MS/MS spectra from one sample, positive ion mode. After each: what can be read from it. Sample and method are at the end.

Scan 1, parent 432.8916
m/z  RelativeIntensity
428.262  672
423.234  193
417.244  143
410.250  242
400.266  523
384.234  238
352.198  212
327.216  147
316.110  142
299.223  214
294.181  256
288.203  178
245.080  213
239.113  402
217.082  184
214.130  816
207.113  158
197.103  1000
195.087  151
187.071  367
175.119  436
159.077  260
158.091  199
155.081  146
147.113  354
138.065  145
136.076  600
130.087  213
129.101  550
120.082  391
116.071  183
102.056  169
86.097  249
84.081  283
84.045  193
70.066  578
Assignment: Fragments with one fitting formula: 155.081 C7H11N2O2+, 147.113 C6H15N2O2+, 136.076 C8H10NO+, 116.071 C5H10NO2+, 86.097 C5H12N+, 84.081 C5H10N+, 84.045 C4H6NO+. Often a marker: 136.076 (tyrosine immonium), 86.097 (leucine or isoleucine immonium), 84.081 (lysine or pipecolate immonium); isomers are possible. No formula scored well. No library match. Observed at 3.6 min.

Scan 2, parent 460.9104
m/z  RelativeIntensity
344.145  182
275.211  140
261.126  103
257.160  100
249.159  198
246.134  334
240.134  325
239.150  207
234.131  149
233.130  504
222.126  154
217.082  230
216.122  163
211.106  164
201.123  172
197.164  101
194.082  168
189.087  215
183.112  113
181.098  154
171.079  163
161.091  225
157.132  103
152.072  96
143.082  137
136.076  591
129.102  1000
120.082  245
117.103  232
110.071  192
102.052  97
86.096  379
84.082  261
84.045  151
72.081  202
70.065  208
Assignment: Fragments with one fitting formula: 143.082 C6H11N2O2+, 136.076 C8H10NO+, 129.102 C6H13N2O+, 117.103 C5H13N2O+, 110.071 C5H8N3+, 72.081 C4H10N+, 70.065 C4H8N+. Often a marker: 136.076 (tyrosine immonium), 110.071 (histidine immonium), 70.065 (proline immonium); isomers are possible. No formula scored well. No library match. Observed at 3.6 min.

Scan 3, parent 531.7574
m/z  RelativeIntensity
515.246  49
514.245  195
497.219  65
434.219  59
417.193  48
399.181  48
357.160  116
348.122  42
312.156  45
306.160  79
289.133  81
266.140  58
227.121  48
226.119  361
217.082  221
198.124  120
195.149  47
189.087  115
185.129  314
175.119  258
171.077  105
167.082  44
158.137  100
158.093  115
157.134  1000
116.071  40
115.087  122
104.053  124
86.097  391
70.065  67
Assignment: Fragments with one fitting formula: 171.077 C7H11N2O3+, 158.093 C6H12N3O2+, 157.134 C8H17N2O+, 115.087 C5H11N2O+, 86.097 C5H12N+, 70.065 C4H8N+. Often a marker: 86.097 (leucine or isoleucine immonium); isomers are possible. No formula scored well. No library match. Observed at 3.6 min.

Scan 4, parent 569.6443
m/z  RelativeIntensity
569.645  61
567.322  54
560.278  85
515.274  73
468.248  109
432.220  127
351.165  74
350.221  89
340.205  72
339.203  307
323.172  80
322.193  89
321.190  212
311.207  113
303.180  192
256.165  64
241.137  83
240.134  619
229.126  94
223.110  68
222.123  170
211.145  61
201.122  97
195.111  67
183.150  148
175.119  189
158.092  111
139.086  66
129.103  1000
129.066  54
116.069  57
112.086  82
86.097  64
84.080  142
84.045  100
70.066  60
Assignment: Fragments with one fitting formula: 158.092 C6H12N3O2+, 129.103 C6H13N2O+, 129.066 C5H9N2O2+, 86.097 C5H12N+. No formula scored well. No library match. Observed at 3.6 min.

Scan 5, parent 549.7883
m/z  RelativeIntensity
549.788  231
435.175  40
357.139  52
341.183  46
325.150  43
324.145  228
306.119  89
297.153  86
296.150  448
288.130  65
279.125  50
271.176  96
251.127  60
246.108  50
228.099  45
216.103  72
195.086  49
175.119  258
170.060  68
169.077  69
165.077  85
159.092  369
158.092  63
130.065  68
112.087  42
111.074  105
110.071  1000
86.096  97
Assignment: Fragments with one fitting formula: 159.092 C10H11N2+, 158.092 C6H12N3O2+, 130.065 C9H8N+, 110.071 C5H8N3+, 86.096 C5H12N+. Often a marker: 159.092 (tryptophan immonium), 110.071 (histidine immonium); isomers are possible. No formula scored well. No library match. Observed at 3.6 min.

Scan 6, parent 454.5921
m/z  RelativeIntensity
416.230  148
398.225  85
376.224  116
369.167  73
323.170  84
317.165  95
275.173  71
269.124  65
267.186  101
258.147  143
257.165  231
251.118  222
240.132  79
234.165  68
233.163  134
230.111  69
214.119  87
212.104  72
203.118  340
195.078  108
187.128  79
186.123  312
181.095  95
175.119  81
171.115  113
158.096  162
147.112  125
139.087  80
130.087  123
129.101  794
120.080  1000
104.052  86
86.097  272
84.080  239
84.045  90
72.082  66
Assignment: Fragments with one fitting formula: 158.096 C11H12N+, 147.112 C6H15N2O2+, 139.087 C7H11N2O+, 86.097 C5H12N+, 84.080 C5H10N+, 84.045 C4H6NO+. Often a marker: 86.097 (leucine or isoleucine immonium), 84.080 (lysine or pipecolate immonium); isomers are possible. No formula scored well. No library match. Observed at 3.7 min.

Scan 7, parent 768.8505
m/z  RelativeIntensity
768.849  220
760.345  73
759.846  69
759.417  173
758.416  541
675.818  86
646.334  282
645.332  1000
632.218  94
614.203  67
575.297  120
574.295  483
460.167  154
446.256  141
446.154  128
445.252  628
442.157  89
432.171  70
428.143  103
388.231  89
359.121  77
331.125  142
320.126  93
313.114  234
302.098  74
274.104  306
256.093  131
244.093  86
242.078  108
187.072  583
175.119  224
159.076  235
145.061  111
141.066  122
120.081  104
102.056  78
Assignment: Fragments with one fitting formula: 159.076 C6H11N2O3+, 145.061 C5H9N2O3+, 141.066 C6H9N2O2+, 120.081 C8H10N+. No formula scored well. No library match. Observed at 3.7 min.

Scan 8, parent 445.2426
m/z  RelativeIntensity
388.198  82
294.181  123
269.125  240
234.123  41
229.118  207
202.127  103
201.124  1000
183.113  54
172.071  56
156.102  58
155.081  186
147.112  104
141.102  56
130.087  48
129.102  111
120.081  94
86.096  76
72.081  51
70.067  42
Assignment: Fragments with one fitting formula: 172.071 C6H10N3O3+, 156.102 C8H14NO2+, 155.081 C7H11N2O2+, 147.112 C6H15N2O2+, 141.102 C7H13N2O+, 129.102 C6H13N2O+, 120.081 C8H10N+, 86.096 C5H12N+, 72.081 C4H10N+. No formula scored well. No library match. Observed at 3.7 min.

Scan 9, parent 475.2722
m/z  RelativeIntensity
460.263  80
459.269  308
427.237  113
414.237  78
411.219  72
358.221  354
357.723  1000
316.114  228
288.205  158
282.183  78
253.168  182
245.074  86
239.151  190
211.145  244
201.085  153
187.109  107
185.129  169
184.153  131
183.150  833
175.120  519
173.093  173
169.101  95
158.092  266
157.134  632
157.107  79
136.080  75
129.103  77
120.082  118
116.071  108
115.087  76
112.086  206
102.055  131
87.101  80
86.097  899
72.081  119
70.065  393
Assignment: Fragments with one fitting formula: 169.101 C13H13+, 116.071 C5H10NO2+, 102.055 C4H8NO2+, 86.097 C5H12N+, 72.081 C4H10N+, 70.065 C4H8N+. Often a marker: 86.097 (leucine or isoleucine immonium), 70.065 (proline immonium); isomers are possible. No formula scored well. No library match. Observed at 3.7 min.

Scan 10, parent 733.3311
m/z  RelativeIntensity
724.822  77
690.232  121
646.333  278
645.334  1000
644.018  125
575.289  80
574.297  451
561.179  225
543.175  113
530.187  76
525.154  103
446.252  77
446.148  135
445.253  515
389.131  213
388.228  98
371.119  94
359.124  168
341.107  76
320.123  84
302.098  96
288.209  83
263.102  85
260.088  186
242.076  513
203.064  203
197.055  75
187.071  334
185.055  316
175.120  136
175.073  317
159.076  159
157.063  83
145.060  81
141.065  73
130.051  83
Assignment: Fragments with one fitting formula: 145.060 C5H9N2O3+. No formula scored well. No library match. Observed at 3.8 min.

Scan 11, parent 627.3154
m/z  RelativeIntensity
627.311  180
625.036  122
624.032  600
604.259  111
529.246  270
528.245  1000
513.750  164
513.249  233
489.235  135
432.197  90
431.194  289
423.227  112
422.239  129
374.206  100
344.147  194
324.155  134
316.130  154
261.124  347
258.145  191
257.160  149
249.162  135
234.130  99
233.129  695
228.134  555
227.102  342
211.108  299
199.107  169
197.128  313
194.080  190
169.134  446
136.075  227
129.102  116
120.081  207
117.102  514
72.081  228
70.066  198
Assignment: Ion C31H43N6O8+, likely [M+H]+ of C31H42N6O8; structure open. Class: Polypeptides. A better scan would help confirm this. Confidence 0.87. Observed at 3.8 min.
Peak formulas, by exact mass: 627.311: C31H43N6O8+ precursor; 528.245: C26H34N5O7+ loss of C5H9NO; 489.235: C24H33N4O7+; 423.227: C25H31N2O4+; 422.239: C20H32N5O5+; 344.147: C16H24O8+•; 324.155: C15H22N3O5+; 316.130: C16H18N3O4+; 261.124: C14H17N2O3+; 258.145: C11H20N3O4+; 257.160: C11H21N4O3+; 233.129: C13H17N2O2+; 228.134: C10H18N3O3+; 227.102: C10H15N2O4+; 211.108: C10H15N2O3+; 199.107: C9H15N2O3+; 197.128: C10H17N2O2+; 194.080: C8H10N4O2+•; 169.134: C9H17N2O+; 136.075: C8H10NO+; 129.102: C6H13N2O+; 120.081: C8H10N+; 117.102: C5H13N2O+; 72.081: C4H10N+; 70.066: C4H8N+
Candidates for C31H42N6O8 [M+H]+, with the chance of each: CC(C)C(N)C(=O)N1CCCC1C(=O)N1CCCC1C(=O)NC(CCC(=O)O)C(=O)NC(Cc1c[nH]c2ccccc12)C(=O)O (in silico), p=19%; other, p=81%

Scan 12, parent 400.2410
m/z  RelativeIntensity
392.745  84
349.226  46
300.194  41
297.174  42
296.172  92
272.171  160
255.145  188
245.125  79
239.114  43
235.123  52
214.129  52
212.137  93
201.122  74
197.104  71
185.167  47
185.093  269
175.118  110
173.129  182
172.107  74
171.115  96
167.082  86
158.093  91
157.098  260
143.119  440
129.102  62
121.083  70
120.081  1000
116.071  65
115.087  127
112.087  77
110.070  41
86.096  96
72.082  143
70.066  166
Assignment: Fragments with one fitting formula: 173.129 C8H17N2O2+, 167.082 C8H11N2O2+, 120.081 C8H10N+, 116.071 C5H10NO2+, 112.087 C5H10N3+. Often a marker: 120.081 (phenylalanine immonium); isomers are possible. No formula scored well. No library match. Observed at 3.8 min.

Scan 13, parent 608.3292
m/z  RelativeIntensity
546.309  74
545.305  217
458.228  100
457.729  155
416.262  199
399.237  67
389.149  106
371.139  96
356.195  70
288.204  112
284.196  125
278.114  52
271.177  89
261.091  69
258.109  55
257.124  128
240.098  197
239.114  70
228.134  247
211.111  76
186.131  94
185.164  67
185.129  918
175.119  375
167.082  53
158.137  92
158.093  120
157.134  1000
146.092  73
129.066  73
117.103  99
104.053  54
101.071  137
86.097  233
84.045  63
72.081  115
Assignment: Fragments with one fitting formula: 167.082 C8H11N2O2+, 157.134 C8H17N2O+, 146.092 C5H12N3O2+, 129.066 C5H9N2O2+, 117.103 C5H13N2O+, 101.071 C4H9N2O+, 86.097 C5H12N+, 84.045 C4H6NO+, 72.081 C4H10N+. Often a marker: 86.097 (leucine or isoleucine immonium); isomers are possible. Candidate ion formulas, none certain: C29H46N5O9+, score 0.11. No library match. Observed at 3.8 min.

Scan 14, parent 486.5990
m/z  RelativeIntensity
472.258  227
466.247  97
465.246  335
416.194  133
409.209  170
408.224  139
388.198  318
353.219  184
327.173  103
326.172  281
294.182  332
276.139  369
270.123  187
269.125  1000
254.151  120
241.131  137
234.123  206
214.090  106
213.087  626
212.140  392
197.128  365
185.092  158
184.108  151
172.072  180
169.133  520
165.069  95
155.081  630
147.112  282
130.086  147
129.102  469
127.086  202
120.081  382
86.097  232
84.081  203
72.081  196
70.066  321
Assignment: Fragments with one fitting formula: 172.072 C6H10N3O3+, 169.133 C9H17N2O+, 155.081 C7H11N2O2+, 130.086 C6H12NO2+, 129.102 C6H13N2O+, 127.086 C6H11N2O+, 120.081 C8H10N+, 86.097 C5H12N+, 84.081 C5H10N+, 72.081 C4H10N+. Often a marker: 120.081 (phenylalanine immonium), 86.097 (leucine or isoleucine immonium), 84.081 (lysine or pipecolate immonium); isomers are possible. No formula scored well. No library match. Observed at 3.8 min.

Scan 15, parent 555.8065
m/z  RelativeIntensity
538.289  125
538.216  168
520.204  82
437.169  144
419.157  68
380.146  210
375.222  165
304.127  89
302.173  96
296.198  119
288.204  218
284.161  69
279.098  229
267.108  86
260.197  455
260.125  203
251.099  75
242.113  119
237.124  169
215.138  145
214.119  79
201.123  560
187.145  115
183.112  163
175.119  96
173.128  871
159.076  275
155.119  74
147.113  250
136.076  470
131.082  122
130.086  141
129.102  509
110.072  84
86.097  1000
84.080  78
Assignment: Fragments with one fitting formula: 173.128 C8H17N2O2+, 159.076 C6H11N2O3+, 147.113 C6H15N2O2+, 136.076 C8H10NO+, 130.086 C6H12NO2+, 129.102 C6H13N2O+, 86.097 C5H12N+. Often a marker: 136.076 (tyrosine immonium), 86.097 (leucine or isoleucine immonium); isomers are possible. No formula scored well. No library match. Observed at 3.9 min.

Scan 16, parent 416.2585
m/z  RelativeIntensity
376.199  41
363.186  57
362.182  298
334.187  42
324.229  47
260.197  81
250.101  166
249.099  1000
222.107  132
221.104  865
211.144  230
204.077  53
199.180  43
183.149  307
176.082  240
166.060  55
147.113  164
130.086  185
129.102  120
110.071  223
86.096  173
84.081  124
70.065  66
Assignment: Fragments with one fitting formula: 147.113 C6H15N2O2+, 129.102 C6H13N2O+, 110.071 C5H8N3+, 86.096 C5H12N+, 84.081 C5H10N+, 70.065 C4H8N+. Often a marker: 110.071 (histidine immonium), 86.096 (leucine or isoleucine immonium); isomers are possible. No formula scored well. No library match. Observed at 3.9 min.

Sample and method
Source: Homo sapiens
MS platform: maXis
Study design: Plasma from people with and without HIV, with and without major depressive disorder (MDD), was analysed to test a low-biomass protocol. Groups cross HIV status, AIDS status and MDD history, with extraction blanks run on two plates.
Mdd onset: Before HIV
Material: blood plasma
Clinical group: HIV+, Current MDD
Dataset: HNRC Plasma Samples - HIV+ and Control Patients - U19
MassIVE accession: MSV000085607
